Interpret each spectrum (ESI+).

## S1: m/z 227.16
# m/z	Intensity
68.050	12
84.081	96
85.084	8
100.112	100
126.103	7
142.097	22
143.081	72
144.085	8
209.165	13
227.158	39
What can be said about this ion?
Small ions: 142.097 C6H12N3O+, 126.103 C6H12N3+, 84.081 C5H10N+, 68.050 C4H6N+. Possible markers: 84.081 (lysine or pipecolate immonium). Retention time: 79 s.

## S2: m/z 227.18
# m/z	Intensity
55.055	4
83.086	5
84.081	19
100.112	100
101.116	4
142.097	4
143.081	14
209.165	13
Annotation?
Unassigned. Retention time: 79 s.

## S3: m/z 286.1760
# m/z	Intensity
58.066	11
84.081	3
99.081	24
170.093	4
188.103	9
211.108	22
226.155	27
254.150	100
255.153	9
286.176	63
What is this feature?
Small ions: 99.081 C6H11O+, 58.066 C3H8N+. Retention time: 92 s.

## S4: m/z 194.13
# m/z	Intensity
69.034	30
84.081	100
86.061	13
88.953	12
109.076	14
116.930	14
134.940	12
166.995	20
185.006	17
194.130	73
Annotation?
Small ions: 109.076 C6H9N2+, 86.061 C4H8NO+, 84.081 C5H10N+, 69.034 C4H5O+. Possible markers: 84.081 (lysine or pipecolate immonium). Retention time: 85 s.

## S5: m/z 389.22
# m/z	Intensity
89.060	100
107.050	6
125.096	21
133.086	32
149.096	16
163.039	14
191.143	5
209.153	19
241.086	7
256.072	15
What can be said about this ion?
Small ions: 125.096 C8H13O+, 107.050 C7H7O+, 89.060 C4H9O2+. Possible markers: 89.060 (polyethylene glycol unit). Retention time: 95 s.

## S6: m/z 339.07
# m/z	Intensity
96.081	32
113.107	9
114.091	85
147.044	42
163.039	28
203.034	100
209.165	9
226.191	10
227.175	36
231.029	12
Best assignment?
Small ions: 114.091 C6H12NO+, 113.107 C6H13N2+, 96.081 C6H10N+. Retention time: 87 s.

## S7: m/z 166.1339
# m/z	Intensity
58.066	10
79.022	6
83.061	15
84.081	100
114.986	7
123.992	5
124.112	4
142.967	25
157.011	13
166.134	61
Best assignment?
Small ions: 84.081 C5H10N+, 83.061 C4H7N2+, 58.066 C3H8N+. Possible markers: 84.081 (lysine or pipecolate immonium). Retention time: 84 s.

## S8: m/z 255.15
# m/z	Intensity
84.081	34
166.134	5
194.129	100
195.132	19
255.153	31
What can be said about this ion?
Small ions: 84.081 C5H10N+. Possible markers: 84.081 (lysine or pipecolate immonium). Retention time: 91 s.

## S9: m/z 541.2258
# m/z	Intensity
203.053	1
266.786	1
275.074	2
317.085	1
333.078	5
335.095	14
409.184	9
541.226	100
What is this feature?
Unassigned. Retention time: 94 s.

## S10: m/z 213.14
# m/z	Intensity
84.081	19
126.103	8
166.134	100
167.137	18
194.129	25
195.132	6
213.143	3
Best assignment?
Unassigned. Retention time: 84 s.

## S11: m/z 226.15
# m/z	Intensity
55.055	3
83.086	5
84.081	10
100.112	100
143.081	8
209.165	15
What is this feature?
Not annotated. Retention time: 81 s.

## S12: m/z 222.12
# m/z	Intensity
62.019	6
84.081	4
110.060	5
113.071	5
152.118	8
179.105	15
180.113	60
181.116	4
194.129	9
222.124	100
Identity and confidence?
Small ions: 152.118 C8H14N3+, 113.071 C5H9N2O+, 110.060 C6H8NO+, 84.081 C5H10N+. Retention time: 89 s.

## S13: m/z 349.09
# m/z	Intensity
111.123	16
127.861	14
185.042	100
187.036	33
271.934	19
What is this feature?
Unknown. Retention time: 82 s.

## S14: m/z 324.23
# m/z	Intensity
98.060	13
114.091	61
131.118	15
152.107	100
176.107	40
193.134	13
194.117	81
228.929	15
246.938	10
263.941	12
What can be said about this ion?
Small ions: 152.107 C9H14NO+, 131.118 C6H15N2O+, 114.091 C6H12NO+, 98.060 C5H8NO+. Retention time: 89 s.

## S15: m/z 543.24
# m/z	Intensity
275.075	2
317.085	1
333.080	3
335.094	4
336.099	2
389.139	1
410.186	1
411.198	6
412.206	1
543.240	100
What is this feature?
No confident match or formula. Retention time: 95 s.

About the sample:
Organism: Euphorbiaceae
Instrument: Q-Exactive Plus
Preparation in this study: Crude EtOAc extracts of plant material; Q-Exactive Plus, data-dependent MS2, positive ionisation mode.
Material: plant crude extract
Method: Q-Exactive Plus, ddMS2, positive mode
Extract: ethyl acetate
Setting: New Caledonia
Dataset: New Caledonian Euphorbiaceae part1
